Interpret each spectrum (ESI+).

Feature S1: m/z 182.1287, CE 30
70.065 1 C4H8N+
81.070 1 C6H9+
96.045 1 C5H6NO+
97.048 1
98.060 1
107.049 1 C7H7O+
112.112 3 C7H14N+
114.066 1
122.096 1
124.039 1
124.050 3 C5H6N3O+
125.043 3
125.054 2
126.066 10 C5H8N3O+
135.055 1
136.059 5
136.076 1 C8H10NO+
138.066 1
139.074 19 C6H9N3O+•
140.082 5 C6H10N3O+
143.064 1
153.090 3 C7H11N3O+•
154.087 1
154.134 1 C8H16N3+
164.071 1
164.082 1
182.129 100 C9H16N3O+ precursor
Assignment: Likely formula C9H15N3O ([M+H]+, ion C9H16N3O+). (p = 0.86).

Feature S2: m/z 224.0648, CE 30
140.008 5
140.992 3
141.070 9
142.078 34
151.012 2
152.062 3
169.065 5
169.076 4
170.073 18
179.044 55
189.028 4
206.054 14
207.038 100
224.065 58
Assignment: The ion is C12H13ClNO+. What was isolated is the M+2 isotope of that ion.

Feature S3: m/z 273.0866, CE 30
84.081 5
85.028 30 C4H5O2+
86.032 12
107.049 8 C7H7O+
115.054 8 C9H7+
128.062 5
129.070 7 C10H9+
130.050 5 C5H8NO3+
131.048 6 C9H7O+
133.065 81 C9H9O+
143.060 7 C9H7N2+
145.065 4 C10H9O+
147.080 48 C10H11O+
157.076 6 C10H9N2+
175.075 29 C11H11O2+
185.071 7 C11H9N2O+
187.005 3
213.021 63
213.066 26 C12H9N2O2+
214.115 5
226.843 5
226.858 3
227.037 20
231.076 69 C12H11N2O3+
237.022 12
255.032 5
259.071 17 C13H11N2O4+
273.087 100 C14H13N2O4+ precursor
Assignment: Best ion formula, uncertain: C14H13N2O4+. (p = 0.57).
Candidates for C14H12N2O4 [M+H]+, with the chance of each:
COC(=O)c1cccc(-c2cccc(C(=O)OC)n2)n1 (21%)
1,7-diacetyl-3,5-dihydropyrrolo[3,2-f]indole-2,6-dione, CC(=O)N1C(=O)Cc2cc3c(cc21)N(C(C)=O)C(=O)C3 (4%)
none of these (75%)
